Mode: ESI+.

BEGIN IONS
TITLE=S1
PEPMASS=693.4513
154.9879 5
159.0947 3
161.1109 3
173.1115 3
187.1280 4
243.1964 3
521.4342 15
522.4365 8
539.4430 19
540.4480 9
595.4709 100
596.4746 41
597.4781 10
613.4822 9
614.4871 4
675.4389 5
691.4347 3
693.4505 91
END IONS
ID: Ion C39H66O8P+, likely [M+H]+ of C39H65O8P; structure open. This scan alone may not settle the call. Retention 355 s.
Peak formulas, by exact mass: 693.4505 C39H66O8P+ precursor; 675.4389 C39H64O7P+ (H2O lost); 613.4822 C39H65O5+ (HPO3 lost); 595.4709 C39H63O4+ (H3PO4 lost)

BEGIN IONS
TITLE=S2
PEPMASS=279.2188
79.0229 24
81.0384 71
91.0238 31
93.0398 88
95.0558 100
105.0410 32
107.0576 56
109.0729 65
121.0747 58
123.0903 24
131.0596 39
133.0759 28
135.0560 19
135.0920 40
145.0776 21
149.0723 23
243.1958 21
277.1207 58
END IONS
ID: Low-mass fragments fit 135.0920 C8H11N2+, 133.0759 C8H9N2+. Retention 353 s.

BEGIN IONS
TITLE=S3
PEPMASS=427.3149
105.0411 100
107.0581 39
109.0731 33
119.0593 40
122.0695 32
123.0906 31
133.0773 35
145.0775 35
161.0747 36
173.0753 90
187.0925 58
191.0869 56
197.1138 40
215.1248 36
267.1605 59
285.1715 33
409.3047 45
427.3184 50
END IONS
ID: Mass differences fit H2O to 409.3047. Retention 348 s.

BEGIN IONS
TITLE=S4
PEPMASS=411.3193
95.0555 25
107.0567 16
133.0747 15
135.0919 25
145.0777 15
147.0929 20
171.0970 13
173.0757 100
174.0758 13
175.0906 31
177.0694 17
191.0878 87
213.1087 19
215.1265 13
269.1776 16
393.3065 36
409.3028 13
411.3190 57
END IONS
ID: Mass differences fit H2O to 393.3065. Low-mass fragments fit 135.0919 C8H11N2+. Retention 382 s.

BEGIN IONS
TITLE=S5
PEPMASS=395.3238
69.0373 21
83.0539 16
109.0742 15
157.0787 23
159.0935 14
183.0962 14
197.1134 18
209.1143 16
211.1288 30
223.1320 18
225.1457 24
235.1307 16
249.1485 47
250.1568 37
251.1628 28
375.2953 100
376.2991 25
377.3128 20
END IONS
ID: Mass differences fit H2O to 377.3128. Retention 393 s.

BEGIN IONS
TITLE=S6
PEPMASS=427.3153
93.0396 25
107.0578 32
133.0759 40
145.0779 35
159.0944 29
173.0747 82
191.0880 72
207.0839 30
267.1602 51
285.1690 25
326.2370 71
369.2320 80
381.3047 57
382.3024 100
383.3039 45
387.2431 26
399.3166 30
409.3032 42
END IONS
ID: Mass differences fit H2O to 409.3032. Low-mass fragments fit 133.0759 C8H9N2+. Retention 377 s.

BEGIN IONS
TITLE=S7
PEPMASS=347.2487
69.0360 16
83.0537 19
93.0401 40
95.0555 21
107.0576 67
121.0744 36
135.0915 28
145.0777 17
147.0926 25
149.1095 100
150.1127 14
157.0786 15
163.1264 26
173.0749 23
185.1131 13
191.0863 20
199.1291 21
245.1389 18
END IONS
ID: Low-mass fragments fit 135.0915 C8H11N2+. Retention 378 s.

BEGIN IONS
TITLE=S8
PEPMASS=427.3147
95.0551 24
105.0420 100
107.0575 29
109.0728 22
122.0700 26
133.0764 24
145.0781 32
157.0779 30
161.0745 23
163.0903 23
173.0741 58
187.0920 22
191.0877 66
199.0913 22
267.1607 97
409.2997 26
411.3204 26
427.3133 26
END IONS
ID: Low-mass fragments fit 133.0764 C8H9N2+. Retention 351 s.

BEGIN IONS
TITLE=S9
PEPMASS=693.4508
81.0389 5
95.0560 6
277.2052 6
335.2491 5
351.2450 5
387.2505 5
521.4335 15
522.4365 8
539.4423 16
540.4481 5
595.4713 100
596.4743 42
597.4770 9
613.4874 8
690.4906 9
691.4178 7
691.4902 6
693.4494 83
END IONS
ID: Ion formula probably C39H66O8P+. This scan alone may not settle the call. Retention 352 s.
Peak formulas, by exact mass: 693.4494 C39H66O8P+ precursor; 595.4713 C39H63O4+ (H3PO4 lost); 387.2505 C17H40O7P+

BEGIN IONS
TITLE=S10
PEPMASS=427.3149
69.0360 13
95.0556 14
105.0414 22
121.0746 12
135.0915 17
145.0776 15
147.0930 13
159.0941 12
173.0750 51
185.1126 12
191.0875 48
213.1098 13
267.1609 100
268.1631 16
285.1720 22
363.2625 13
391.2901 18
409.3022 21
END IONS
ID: Mass differences fit H2O to 409.3022. Low-mass fragments fit 135.0915 C8H11N2+. Retention 350 s.

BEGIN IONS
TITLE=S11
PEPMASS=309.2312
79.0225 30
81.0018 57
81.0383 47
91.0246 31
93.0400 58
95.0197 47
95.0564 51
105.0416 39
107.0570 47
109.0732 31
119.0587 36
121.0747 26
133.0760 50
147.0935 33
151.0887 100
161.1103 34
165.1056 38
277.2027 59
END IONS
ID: Low-mass fragments fit 133.0760 C8H9N2+. Retention 349 s.

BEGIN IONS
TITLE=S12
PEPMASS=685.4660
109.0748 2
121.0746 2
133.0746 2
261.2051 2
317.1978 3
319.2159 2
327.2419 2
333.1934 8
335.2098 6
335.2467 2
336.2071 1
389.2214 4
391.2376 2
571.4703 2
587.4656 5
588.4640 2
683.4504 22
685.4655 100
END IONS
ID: Candidate ion formulas, none certain: C33H71N2O8P2+ (score 0.10, explains 88%). Retention 357 s.

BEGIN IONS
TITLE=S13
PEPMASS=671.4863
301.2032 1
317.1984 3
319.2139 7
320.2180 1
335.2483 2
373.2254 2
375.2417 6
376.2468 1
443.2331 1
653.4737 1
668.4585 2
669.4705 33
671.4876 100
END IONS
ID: No annotation. Retention 386 s.

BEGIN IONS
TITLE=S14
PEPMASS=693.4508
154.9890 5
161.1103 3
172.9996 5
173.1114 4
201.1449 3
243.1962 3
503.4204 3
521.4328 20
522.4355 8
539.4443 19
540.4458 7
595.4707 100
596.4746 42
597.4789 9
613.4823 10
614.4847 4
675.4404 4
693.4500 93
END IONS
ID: Ion C39H66O8P+, likely [M+H]+ of C39H65O8P; structure open. This scan alone may not settle the call. Retention 356 s.
Peak formulas, by exact mass: 693.4500 C39H66O8P+ precursor; 675.4404 C39H64O7P+ (H2O lost); 613.4823 C39H65O5+ (HPO3 lost); 595.4707 C39H63O4+ (H3PO4 lost); 172.9996 C6H6O4P+; 154.9890 C6H4O3P+

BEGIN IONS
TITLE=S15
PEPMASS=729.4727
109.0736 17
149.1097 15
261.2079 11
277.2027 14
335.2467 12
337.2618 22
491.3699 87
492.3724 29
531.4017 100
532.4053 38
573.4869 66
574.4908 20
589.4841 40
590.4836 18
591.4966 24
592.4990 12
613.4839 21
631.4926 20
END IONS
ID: Ion formula probably C39H70O10P+. This ion alone may not settle the call. Retention 394 s.
Peak formulas, by exact mass: 631.4926 C39H67O6+ (H3PO4 lost); 591.4966 C37H67O5+; 590.4836 C37H67O3P+•; 589.4841 C37H65O5+; 573.4869 C37H65O4+; 531.4017 C33H55O5+

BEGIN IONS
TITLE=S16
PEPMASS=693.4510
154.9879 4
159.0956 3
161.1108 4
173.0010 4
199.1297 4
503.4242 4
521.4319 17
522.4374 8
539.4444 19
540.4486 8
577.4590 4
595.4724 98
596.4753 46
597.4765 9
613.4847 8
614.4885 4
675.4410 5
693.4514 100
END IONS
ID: Ion C39H66O8P+, likely [M+H]+ of C39H65O8P; structure open. This scan alone may not settle the call. Retention 357 s.
Peak formulas, by exact mass: 693.4514 C39H66O8P+ precursor; 675.4410 C39H64O7P+ (H2O lost); 613.4847 C39H65O5+ (HPO3 lost); 595.4724 C39H63O4+ (H3PO4 lost)

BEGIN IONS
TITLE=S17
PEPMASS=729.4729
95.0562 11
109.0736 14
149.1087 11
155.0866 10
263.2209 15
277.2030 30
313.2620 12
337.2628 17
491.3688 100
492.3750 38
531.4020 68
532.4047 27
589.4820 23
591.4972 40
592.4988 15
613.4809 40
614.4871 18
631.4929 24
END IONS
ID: Ion formula probably C39H70O10P+. This ion alone may not settle the call. Retention 391 s.
Peak formulas, by exact mass: 631.4929 C39H67O6+ (H3PO4 lost); 591.4972 C37H67O5+; 589.4820 C37H65O5+; 531.4020 C33H55O5+; 263.2209 C14H31O4+

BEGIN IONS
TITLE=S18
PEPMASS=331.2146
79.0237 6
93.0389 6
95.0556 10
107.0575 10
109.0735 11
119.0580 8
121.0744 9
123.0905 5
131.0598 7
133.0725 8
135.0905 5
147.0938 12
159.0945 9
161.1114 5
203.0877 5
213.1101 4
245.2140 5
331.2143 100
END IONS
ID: Mass differences fit C3H2O3 to 245.2140. Low-mass fragments fit 131.0598 C8H7N2+. Retention 350 s.

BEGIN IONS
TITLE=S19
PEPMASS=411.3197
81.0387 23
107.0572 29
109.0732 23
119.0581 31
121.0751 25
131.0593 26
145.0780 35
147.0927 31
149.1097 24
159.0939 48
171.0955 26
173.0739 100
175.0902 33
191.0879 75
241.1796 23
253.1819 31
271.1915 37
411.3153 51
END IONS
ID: Not annotated. Retention 390 s.

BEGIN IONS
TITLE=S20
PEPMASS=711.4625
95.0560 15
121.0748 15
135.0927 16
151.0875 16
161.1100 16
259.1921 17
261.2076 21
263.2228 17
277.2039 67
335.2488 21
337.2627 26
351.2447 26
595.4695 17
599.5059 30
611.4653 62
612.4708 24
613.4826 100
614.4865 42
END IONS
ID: Mass differences fit H3PO4 to 613.4826. Retention 368 s.

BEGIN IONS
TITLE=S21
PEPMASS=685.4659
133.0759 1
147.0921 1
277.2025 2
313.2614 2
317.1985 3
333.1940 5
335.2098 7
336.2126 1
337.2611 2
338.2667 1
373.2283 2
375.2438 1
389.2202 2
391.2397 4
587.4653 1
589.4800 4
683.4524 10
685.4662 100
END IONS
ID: Low-mass fragments fit 147.0921 C9H11N2+, 133.0759 C8H9N2+. Retention 377 s.

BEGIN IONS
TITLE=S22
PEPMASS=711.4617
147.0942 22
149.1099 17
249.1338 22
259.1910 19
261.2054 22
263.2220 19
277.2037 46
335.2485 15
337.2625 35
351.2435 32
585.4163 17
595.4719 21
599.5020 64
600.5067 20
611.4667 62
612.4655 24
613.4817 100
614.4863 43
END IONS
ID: Mass differences fit H3PO4 to 613.4817. Retention 371 s.

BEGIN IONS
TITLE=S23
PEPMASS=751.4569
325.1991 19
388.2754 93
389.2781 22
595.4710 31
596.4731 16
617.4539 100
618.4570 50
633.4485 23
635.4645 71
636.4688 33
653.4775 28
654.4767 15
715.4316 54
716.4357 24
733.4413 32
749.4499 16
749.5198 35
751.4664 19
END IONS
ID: Mass differences fit 2 H2O to 715.4316, H3PO4 to 653.4775. Retention 359 s.

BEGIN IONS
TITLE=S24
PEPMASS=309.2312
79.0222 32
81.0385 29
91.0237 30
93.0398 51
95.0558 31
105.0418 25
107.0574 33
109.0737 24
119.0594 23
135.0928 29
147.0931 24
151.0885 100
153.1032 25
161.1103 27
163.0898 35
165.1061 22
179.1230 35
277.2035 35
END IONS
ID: Mass differences fit CH4O to 277.2035. Retention 348 s.

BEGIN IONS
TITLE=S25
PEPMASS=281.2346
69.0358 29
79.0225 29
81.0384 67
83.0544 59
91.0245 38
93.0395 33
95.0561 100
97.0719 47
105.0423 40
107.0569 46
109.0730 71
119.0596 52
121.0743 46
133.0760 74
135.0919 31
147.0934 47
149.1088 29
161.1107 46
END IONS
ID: Low-mass fragments fit 135.0919 C8H11N2+. Retention 362 s.

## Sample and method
Organism or sample type: Agaricus buckmacadooi
Acquired on: impact HD
Extract: methanol
Material: mushroom fruiting body tissue
Setting: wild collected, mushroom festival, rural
Project: Mount Pisgah Mushrooms 2019 Samples
Tags: Mushrooms, Mount Pisgah
